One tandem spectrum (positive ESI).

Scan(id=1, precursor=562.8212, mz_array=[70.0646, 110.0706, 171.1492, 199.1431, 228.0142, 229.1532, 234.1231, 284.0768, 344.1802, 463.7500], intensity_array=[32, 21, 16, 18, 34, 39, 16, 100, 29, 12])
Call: Small ions: 70.0646 C4H8N+. Possible markers: 70.0646 (proline immonium). Retention time: 411 s.

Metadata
Species: Burkholderia cenocepacia
Acquired on: impact II
Treatment: untreated control
Medium: LB
Strain: C5424
Time: 24 h
Extract: solid-phase extraction
Project: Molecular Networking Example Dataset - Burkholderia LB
